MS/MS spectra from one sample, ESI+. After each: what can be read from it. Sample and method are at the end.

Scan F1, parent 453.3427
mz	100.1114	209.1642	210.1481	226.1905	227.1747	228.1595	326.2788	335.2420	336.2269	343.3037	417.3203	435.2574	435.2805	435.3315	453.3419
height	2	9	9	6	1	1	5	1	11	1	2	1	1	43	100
ann	C6H14N+	C12H21N2O+	C12H20NO2+	C12H24N3O+	-	-	C18H36N3O2+	-	C18H30N3O3+	-	-	-	-	C24H43N4O3+	C24H45N4O4+ precursor
Annotation: Tentatively O=C1CCCCC(=O)NCCCCCCNC(=O)CCCCC(=O)NCCCCCCN1 (C24H44N4O4, [M+H]+). Class: Lactams. Confidence 0.63. tR 4.2 min.
Structure candidates for C24H44N4O4 [M+H]+, most likely first: O=C1CCCCC(=O)NCCCCCCNC(=O)CCCCC(=O)NCCCCCCN1: 63% | O=C1CCCCCNC(=O)CCCCCNC(=O)CCCCCNC(=O)CCCCCN1: 8% | not listed: 29%

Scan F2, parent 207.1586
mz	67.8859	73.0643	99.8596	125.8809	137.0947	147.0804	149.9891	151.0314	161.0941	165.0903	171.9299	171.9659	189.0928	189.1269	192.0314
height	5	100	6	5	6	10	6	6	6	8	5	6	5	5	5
ann	-	C4H9O+	-	-	C9H13O+	-	-	-	-	-	-	-	-	-	-
Annotation: Likely formula C10H22O4 ([M+H]+, ion C10H23O4+). A better scan would help confirm this. Confidence 0.75. tR 4.2 min.
Structure candidates for C10H22O4 [M+H]+, most likely first: COCC(C)OCC(C)OCC(C)O: 12% | 2-[2-(2-methoxypropoxy)propoxy]propan-1-ol, COC(C)COC(C)COC(C)CO: 3% | not listed: 85%

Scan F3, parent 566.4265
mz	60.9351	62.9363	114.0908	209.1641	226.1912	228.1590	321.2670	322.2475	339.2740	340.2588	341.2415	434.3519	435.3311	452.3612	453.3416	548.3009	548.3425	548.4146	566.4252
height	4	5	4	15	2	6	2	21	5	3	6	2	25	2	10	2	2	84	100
ann	-	-	C6H12NO+	C12H21N2O+	-	C12H22NO3+	-	C18H32N3O2+	C18H35N4O2+	-	C18H33N2O4+	-	C24H43N4O3+	-	C24H45N4O4+	-	-	C30H54N5O4+	C30H56N5O5+ precursor
Annotation: Likely formula C30H55N5O5 ([M+H]+, ion C30H56N5O5+). Confidence 0.82. tR 4.3 min.
Structure candidates for C30H55N5O5 [M+H]+, most likely first: O=C1CCCCCNC(=O)CCCCCNC(=O)CCCCCNC(=O)CCCCCNC(=O)CCCCCN1: 45% | not listed: 55%

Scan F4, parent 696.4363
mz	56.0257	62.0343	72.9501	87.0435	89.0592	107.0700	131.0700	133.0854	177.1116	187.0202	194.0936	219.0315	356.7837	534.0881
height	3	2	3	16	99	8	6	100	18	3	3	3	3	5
ann	-	-	-	C4H7O2+	C4H9O2+ (piece *CCOCCO)	C4H11O3+ (piece *OCCOCCO)	C6H11O3+	C6H13O3+ (piece *CCOCCOCCO)	C8H17O4+ (piece *CCOCCOCCOCCO)	-	-	-	-	-
Annotation: [M+NH4]+ of C30H62O16, probably HO-PEG15-OH, OCCOCCOCCOCCOCCOCCOCCOCCOCCOCCOCCOCCOCCOCCOCCO. Class: Organooxygen compounds. Confidence 0.88. tR 4.3 min.
Structure candidates for C30H62O16 [M+NH4]+, most likely first: HO-PEG15-OH, OCCOCCOCCOCCOCCOCCOCCOCCOCCOCCOCCOCCOCCOCCOCCO: 88% | not listed: 12%

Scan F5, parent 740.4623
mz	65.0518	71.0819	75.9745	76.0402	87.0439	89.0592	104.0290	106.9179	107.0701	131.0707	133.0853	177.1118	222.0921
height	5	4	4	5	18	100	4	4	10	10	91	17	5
ann	-	-	-	-	C4H7O2+	C4H9O2+ (piece *CCOCCO)	-	-	C4H11O3+ (piece *OCCOCCO)	C6H11O3+	C6H13O3+ (piece *CCOCCOCCO)	C8H17O4+ (piece *CCOCCOCCOCCO)	-
Annotation: [M+NH4]+ of C32H66O17, probably HO-PEG16-OH, OCCOCCOCCOCCOCCOCCOCCOCCOCCOCCOCCOCCOCCOCCOCCOCCO. Class: Organooxygen compounds. Confidence 0.83. tR 4.4 min.
Structure candidates for C32H66O17 [M+NH4]+, most likely first: HO-PEG16-OH, OCCOCCOCCOCCOCCOCCOCCOCCOCCOCCOCCOCCOCCOCCOCCOCCO: 83% | not listed: 17%

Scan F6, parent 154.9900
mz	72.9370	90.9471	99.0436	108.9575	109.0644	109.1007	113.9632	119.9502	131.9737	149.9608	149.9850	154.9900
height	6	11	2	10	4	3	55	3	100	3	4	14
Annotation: Reads as inorganic or metal-containing ion. Confidence 0.80. tR 4.4 min.

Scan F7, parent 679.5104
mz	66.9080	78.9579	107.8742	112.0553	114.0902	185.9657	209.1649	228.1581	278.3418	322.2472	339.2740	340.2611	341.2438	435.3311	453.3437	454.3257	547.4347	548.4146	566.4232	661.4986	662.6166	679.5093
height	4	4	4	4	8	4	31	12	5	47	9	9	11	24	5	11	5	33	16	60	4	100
ann	-	-	-	-	C6H12NO+	-	C12H21N2O+	C12H22NO3+	-	C18H32N3O2+	C18H35N4O2+	C21H32N4+•	C19H29N6+	C24H43N4O3+	-	C24H44N3O5+	-	C30H54N5O4+	-	C36H65N6O5+	-	C36H67N6O6+ precursor
Annotation: Best ion formula, uncertain: C36H67N6O6+. Confidence 0.81. tR 4.6 min.

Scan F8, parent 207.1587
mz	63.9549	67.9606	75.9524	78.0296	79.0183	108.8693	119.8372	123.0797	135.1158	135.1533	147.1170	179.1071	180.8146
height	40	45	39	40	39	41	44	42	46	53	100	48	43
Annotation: The ion is C10H23O4+. A better scan would help confirm this. tR 4.6 min.

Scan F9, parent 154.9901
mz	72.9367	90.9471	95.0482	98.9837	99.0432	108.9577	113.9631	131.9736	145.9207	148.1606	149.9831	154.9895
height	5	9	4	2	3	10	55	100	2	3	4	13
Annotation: Reads as inorganic or metal-containing ion. Confidence 0.80. tR 4.7 min.

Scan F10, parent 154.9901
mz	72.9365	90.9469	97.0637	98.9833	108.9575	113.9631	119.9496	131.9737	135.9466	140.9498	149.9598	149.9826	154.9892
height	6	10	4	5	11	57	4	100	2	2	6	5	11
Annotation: Reads as inorganic or metal-containing ion. Confidence 0.80. tR 4.8 min.

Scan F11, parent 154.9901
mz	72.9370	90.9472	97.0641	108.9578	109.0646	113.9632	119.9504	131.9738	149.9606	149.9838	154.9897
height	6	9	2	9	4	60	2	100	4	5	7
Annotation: Reads as inorganic or metal-containing ion. Confidence 0.80. tR 5.1 min.

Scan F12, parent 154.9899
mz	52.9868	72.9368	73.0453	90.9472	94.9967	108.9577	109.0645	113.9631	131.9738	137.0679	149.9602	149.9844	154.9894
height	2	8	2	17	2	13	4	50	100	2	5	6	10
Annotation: Reads as inorganic or metal-containing ion. Confidence 0.80. tR 5.2 min.

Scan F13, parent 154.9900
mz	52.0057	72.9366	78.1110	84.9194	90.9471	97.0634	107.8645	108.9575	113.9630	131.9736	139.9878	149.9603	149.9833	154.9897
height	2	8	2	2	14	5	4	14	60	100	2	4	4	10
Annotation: Reads as inorganic or metal-containing ion. Confidence 0.80. tR 5.3 min.

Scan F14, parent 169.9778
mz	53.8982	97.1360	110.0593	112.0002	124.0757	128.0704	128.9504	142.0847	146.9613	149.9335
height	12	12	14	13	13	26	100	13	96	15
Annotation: Reads as inorganic or metal-containing ion. A better scan would help confirm this. Confidence 0.78. tR 5.4 min.

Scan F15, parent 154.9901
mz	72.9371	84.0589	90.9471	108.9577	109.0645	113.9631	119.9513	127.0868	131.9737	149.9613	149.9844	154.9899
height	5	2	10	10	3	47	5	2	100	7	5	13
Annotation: Reads as inorganic or metal-containing ion. Confidence 0.80. tR 5.5 min.

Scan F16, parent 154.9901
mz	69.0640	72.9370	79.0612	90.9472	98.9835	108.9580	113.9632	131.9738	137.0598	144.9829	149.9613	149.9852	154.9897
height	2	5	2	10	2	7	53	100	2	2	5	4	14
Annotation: Reads as inorganic or metal-containing ion. Confidence 0.80. tR 5.7 min.

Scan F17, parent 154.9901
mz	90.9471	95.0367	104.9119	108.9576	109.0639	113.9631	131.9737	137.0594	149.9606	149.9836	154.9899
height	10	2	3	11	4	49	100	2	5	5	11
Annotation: Reads as inorganic or metal-containing ion. Confidence 0.80. tR 5.7 min.

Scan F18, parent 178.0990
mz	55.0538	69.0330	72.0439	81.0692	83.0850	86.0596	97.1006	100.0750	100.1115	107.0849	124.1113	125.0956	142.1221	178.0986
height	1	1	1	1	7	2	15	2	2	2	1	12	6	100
ann	C4H7+	C4H5O+	-	C6H9+	C6H11+	C4H8NO+	C7H13+	C5H10NO+	C6H14N+	-	C8H14N+	-	C8H16NO+	C8H17ClNO+ precursor
Annotation: Tentatively 8-chlorooctanamide, NC(=O)CCCCCCCCl (C8H16ClNO, [M+H]+). Class: Fatty Acyls. Confidence 0.64. tR 5.8 min.
Structure candidates for C8H16ClNO [M+H]+, most likely first: 8-chlorooctanamide, NC(=O)CCCCCCCCl: 64% | not listed: 36%

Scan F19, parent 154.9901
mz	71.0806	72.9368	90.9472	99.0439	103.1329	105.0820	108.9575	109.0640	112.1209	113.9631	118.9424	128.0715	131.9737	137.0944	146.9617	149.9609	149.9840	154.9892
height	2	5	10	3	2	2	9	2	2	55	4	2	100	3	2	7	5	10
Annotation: Reads as inorganic or metal-containing ion. Confidence 0.80. tR 6.0 min.

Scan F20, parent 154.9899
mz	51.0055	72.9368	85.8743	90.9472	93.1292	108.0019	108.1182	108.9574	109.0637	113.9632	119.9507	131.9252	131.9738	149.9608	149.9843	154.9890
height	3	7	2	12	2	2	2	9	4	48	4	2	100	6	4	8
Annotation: Reads as inorganic or metal-containing ion. Confidence 0.80. tR 6.0 min.

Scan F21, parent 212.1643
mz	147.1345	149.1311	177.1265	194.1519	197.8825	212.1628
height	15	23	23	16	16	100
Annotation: The ion is C12H22NO2+. tR 6.1 min.

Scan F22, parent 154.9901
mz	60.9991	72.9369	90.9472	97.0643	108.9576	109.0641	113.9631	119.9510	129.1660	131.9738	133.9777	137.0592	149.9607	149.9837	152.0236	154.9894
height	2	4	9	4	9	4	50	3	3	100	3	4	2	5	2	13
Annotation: Reads as inorganic or metal-containing ion. Confidence 0.80. tR 6.2 min.

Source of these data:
Instrument: Q Exactive
Run type: blank
Data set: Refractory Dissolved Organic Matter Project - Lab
Keywords: dissolved organic matter
